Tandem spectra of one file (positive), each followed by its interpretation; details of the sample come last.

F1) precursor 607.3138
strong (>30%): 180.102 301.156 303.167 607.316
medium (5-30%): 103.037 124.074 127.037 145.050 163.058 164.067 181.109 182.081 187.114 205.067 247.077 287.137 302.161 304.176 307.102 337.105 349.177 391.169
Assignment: Likely formula C33H42N4O7 ([M+H]+, ion C33H43N4O7+). Likely class: Tetrapyrroles and derivatives. This scan alone may not settle the call. Eluted at 3.7 min.
Annotated peaks: m/z 124.074 C7H10NO+; m/z 127.037 C4H5N3O2+•; m/z 164.067 C4H10N3O4+; m/z 181.109 C10H15NO2+•; m/z 287.137 C16H19N2O3+; m/z 303.167 C17H23N2O3+; m/z 304.176 C17H24N2O3+•; m/z 307.102 C13H15N4O5+; m/z 337.105 C20H17O5+; m/z 349.177 C23H25O3+; m/z 607.316 C33H43N4O7+ precursor

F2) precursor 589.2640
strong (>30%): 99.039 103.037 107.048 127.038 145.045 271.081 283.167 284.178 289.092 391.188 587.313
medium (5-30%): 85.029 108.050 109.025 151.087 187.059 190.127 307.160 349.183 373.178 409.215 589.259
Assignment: Composition C31H41O11+; not identified further. This scan alone may not settle the call. Eluted at 3.7 min.

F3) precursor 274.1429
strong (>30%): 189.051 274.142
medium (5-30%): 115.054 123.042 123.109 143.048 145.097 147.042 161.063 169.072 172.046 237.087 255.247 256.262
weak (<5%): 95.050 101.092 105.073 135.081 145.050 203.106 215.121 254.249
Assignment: Composition C16H20NO3+; not identified further. Eluted at 3.7 min.

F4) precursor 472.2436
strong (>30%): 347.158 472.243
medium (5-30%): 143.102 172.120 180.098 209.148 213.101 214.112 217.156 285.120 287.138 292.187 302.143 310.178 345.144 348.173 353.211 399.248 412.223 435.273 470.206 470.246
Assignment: Likely formula C25H33N3O6 ([M+H]+, ion C25H34N3O6+). Likely class: Tetrapyrroles and derivatives. This scan alone may not settle the call. Eluted at 3.7 min.
Annotated peaks: m/z 180.098 C5H14N3O4+; m/z 209.148 C8H21N2O4+; m/z 213.101 C13H13N2O+; m/z 285.120 C16H17N2O3+ loss of C9H17NO3; m/z 287.138 C16H19N2O3+ loss of C9H15NO3; m/z 310.178 C20H24NO2+ loss of C5H10N2O4; m/z 345.144 C18H21N2O5+ loss of C7H13NO; m/z 347.158 C18H23N2O5+ loss of C7H11NO; m/z 399.248 C23H33N3O3+•; m/z 472.243 C25H34N3O6+ precursor

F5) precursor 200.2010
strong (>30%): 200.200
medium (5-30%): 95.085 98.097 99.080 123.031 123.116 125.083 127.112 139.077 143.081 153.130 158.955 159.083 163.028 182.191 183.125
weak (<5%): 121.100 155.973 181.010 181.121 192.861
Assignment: Composition C12H26NO+; not identified further. Eluted at 3.7 min.

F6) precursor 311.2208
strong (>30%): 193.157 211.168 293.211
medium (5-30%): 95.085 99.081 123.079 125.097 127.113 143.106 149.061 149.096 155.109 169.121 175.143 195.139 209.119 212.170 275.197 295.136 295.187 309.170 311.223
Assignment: Composition C18H31O4+; not identified further. This scan alone may not settle the call. Eluted at 3.7 min.

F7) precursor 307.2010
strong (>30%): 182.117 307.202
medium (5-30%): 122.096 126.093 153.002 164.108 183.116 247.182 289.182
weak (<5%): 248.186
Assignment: Formula candidates: C17H27N2O3+ (47% of fragment height). If right, neutral C17H26N2O3, [M+H]+. Under C17H27N2O3+: peaks explained: 183.116 C14H15+, 182.117 C10H16NO2+, 122.096 C8H12N+. Eluted at 3.7 min.

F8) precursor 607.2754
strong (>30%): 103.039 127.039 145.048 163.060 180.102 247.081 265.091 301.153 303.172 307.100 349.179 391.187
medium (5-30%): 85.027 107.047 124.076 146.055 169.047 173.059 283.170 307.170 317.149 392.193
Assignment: Likely formula C31H42O12 ([M+H]+, ion C31H43O12+). This scan alone may not settle the call. Eluted at 3.7 min.
Annotated peaks: m/z 85.027 C4H5O2+; m/z 103.039 C4H7O3+; m/z 145.048 C6H9O4+; m/z 163.060 C6H11O5+; m/z 173.059 C11H9O2+; m/z 247.081 C10H15O7+; m/z 265.091 C10H17O8+; m/z 303.172 C22H23O+; m/z 307.100 C12H19O9+; m/z 349.179 C23H25O3+

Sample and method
Organism: Homo sapiens
Acquired on: maXis
Preparation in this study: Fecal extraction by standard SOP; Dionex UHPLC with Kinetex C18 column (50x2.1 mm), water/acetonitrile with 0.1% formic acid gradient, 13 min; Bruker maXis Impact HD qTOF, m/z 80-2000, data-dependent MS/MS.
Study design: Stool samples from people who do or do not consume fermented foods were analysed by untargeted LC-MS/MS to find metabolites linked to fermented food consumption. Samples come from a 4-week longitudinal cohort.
Sample: material: feces
Project: Danone fermentation study
MassIVE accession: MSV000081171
